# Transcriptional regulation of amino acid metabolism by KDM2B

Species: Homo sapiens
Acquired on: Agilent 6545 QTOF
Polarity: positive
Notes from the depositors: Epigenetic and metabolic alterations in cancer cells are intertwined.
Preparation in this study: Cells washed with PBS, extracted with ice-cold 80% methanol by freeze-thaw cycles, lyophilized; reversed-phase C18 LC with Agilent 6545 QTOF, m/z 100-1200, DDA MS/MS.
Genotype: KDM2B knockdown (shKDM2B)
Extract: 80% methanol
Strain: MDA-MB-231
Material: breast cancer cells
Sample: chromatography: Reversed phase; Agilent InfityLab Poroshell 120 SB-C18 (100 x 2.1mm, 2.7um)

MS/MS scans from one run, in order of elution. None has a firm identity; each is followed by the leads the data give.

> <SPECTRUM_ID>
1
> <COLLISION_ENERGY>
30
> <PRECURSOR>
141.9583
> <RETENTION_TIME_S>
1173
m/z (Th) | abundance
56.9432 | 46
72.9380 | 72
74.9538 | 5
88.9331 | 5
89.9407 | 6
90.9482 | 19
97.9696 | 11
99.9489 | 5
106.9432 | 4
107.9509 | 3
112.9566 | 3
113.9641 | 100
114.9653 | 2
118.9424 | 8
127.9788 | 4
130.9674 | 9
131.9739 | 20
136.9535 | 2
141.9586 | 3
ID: Likely inorganic or metal-containing ion.

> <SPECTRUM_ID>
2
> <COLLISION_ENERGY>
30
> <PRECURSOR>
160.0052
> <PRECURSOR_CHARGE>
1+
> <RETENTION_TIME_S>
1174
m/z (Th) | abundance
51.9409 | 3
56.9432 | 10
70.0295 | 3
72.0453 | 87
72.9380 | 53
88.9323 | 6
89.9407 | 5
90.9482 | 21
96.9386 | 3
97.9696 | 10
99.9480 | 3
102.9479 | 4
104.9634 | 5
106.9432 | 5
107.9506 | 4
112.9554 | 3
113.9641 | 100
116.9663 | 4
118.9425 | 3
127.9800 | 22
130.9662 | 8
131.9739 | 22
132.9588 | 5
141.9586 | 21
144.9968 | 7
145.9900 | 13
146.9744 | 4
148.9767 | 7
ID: Likely inorganic or metal-containing ion.

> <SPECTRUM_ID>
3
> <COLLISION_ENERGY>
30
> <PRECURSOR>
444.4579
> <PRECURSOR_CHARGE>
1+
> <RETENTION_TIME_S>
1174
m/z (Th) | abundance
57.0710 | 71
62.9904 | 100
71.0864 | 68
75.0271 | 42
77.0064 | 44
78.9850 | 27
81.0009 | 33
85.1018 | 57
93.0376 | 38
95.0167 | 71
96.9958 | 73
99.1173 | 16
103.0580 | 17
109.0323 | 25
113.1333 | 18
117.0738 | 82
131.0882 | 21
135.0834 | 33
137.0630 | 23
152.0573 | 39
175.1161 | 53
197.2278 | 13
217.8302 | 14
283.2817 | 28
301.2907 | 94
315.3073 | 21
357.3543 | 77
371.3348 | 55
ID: Low-mass fragments fit 113.1333 C8H17+, 99.1173 C7H15+, 85.1018 C6H13+, 71.0864 C5H11+.

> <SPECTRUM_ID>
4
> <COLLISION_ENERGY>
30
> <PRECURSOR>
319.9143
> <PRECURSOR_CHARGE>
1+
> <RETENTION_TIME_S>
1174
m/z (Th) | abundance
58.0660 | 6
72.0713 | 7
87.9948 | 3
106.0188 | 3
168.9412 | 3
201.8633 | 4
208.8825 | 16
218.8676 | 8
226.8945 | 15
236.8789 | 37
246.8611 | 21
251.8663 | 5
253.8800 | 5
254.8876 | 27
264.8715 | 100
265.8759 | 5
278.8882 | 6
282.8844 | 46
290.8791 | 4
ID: Likely inorganic or metal-containing ion.

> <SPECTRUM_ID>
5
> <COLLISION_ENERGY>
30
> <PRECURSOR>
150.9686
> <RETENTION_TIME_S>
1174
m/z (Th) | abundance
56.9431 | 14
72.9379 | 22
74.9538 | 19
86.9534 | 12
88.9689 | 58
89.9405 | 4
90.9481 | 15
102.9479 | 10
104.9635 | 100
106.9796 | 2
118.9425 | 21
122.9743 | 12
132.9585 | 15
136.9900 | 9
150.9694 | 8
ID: Likely inorganic or metal-containing ion.

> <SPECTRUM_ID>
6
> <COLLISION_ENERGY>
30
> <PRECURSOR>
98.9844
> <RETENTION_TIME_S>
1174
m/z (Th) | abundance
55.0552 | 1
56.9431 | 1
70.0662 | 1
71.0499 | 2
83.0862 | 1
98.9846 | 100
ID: No confident match or formula.

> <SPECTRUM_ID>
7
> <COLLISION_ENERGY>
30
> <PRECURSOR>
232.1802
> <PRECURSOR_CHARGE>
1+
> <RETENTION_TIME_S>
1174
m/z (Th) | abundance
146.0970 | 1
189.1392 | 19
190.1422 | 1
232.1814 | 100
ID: Ion formula probably C14H22N3+.
Peak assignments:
m/z 232.1814 C14H22N3+ (precursor)
m/z 189.1392 C12H17N2+
m/z 146.0970 C10H12N+

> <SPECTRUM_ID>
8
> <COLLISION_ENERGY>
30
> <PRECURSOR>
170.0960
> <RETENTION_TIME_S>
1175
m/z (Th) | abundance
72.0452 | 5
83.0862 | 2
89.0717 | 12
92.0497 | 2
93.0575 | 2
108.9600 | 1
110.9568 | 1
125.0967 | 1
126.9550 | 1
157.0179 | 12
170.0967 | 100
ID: The ion is C12H12N+.

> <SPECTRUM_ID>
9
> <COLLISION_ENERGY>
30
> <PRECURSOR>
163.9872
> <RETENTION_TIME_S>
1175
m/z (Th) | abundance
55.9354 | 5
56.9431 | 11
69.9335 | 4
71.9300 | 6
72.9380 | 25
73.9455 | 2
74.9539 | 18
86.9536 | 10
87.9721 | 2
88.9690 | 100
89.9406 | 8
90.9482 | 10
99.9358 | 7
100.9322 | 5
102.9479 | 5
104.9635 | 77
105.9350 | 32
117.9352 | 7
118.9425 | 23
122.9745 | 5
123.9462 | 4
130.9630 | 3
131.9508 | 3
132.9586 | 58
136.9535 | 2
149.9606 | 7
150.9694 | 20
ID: Likely inorganic or metal-containing ion.

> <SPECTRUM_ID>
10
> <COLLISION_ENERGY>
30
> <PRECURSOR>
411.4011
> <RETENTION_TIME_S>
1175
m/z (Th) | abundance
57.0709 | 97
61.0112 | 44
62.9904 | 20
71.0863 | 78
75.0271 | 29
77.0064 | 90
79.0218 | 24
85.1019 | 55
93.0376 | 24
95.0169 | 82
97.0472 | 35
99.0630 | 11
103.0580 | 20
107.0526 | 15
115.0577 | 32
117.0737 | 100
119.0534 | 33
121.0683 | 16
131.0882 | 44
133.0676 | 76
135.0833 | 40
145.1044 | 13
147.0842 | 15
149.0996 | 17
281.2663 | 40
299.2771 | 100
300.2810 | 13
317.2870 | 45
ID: Low-mass fragments fit 85.1019 C6H13+, 71.0863 C5H11+.

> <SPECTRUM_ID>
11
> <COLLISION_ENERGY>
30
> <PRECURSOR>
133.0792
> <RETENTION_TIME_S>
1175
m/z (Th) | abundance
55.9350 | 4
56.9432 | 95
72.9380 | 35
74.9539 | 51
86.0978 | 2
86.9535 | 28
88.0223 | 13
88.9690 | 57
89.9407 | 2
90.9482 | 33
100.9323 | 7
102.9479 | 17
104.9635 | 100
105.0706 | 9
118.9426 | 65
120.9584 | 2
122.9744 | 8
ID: Likely inorganic or metal-containing ion. The spectrum may be mixed.

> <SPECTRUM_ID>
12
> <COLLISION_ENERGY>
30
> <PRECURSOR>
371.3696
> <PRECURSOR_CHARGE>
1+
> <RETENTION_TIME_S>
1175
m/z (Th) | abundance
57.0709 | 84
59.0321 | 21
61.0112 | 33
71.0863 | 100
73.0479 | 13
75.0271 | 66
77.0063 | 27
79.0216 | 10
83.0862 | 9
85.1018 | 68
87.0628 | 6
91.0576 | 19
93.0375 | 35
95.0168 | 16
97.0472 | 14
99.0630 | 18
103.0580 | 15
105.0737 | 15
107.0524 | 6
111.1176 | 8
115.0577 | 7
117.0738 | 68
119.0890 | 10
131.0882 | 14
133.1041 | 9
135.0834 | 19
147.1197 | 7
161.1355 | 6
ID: Low-mass fragments fit 111.1176 C8H15+, 85.1018 C6H13+, 83.0862 C6H11+, 71.0863 C5H11+.

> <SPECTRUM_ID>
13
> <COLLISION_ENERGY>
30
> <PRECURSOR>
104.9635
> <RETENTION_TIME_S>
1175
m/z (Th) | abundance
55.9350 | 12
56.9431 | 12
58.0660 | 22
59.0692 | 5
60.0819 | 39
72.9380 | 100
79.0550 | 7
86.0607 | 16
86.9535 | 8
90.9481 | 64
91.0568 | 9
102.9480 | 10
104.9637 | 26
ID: Likely iron adduct ion: FeCH5O2+.

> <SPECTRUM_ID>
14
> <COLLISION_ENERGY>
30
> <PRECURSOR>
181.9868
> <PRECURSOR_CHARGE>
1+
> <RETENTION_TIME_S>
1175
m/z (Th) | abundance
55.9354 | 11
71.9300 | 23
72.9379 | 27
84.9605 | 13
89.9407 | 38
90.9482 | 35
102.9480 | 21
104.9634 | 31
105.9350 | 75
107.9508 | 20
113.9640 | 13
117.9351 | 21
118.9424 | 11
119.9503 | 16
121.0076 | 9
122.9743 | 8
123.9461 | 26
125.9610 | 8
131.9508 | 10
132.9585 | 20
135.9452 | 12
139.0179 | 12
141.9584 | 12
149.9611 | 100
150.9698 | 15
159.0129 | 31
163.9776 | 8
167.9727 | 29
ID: Likely inorganic or metal-containing ion.

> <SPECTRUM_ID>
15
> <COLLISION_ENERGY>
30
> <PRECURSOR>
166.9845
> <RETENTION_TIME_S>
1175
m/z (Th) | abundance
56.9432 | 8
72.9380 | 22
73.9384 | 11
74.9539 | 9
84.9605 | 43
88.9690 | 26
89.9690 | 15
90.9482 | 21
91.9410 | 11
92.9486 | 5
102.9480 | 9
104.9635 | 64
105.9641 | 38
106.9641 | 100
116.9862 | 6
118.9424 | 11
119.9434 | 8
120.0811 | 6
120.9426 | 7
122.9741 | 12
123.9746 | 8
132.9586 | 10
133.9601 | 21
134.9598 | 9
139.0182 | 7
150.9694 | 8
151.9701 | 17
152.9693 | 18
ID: Likely inorganic or metal-containing ion.

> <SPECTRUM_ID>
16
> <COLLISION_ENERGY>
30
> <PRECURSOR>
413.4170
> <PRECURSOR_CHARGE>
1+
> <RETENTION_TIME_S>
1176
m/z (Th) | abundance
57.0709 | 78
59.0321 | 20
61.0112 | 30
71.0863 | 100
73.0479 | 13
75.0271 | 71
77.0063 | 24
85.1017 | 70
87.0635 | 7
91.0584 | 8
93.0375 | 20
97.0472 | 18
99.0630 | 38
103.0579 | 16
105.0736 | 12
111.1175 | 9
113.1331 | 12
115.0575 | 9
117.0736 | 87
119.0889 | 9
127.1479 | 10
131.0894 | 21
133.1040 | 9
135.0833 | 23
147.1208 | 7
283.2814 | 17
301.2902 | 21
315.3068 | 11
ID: Low-mass fragments fit 127.1479 C9H19+, 113.1331 C8H17+, 111.1175 C8H15+, 85.1017 C6H13+, 71.0863 C5H11+.

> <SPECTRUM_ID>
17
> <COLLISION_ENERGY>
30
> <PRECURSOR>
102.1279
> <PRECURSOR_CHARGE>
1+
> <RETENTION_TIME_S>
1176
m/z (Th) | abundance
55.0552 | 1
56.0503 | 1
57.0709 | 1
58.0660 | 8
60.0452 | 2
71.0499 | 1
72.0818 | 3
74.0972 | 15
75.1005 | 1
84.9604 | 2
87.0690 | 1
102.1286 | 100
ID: Ion formula probably C6H16N+. Class: Organonitrogen compounds.
Peak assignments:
m/z 102.1286 C6H16N+ (precursor)
m/z 74.0972 C4H12N+
m/z 72.0818 C4H10N+
m/z 58.0660 C3H8N+
m/z 57.0709 C4H9+
m/z 55.0552 C4H7+
Ranked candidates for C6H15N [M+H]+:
39% Triethylamine, CCN(CC)CC
61% not listed

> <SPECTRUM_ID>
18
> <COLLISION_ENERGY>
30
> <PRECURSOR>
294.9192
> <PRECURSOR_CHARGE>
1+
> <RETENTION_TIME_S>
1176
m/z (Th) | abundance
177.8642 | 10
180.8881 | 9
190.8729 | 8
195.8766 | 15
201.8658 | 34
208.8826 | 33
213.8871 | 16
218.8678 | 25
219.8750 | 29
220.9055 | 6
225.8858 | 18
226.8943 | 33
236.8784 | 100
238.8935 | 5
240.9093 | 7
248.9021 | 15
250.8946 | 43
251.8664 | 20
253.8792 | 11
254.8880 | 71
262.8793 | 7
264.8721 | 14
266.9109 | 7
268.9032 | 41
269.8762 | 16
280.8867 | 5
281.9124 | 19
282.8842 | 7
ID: Likely inorganic or metal-containing ion.

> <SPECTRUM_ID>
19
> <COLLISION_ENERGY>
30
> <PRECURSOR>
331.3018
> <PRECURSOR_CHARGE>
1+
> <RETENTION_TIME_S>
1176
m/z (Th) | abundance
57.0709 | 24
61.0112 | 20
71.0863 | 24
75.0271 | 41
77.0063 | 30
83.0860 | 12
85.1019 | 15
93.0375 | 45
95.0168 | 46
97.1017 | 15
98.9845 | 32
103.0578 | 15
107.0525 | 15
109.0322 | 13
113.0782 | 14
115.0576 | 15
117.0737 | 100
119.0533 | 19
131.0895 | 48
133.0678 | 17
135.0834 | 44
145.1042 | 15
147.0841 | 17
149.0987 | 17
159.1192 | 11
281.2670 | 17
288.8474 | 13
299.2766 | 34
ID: Precursor loses CH4O to 299.2766. Low-mass fragments fit 97.1017 C7H13+, 85.1019 C6H13+, 83.0860 C6H11+, 71.0863 C5H11+.
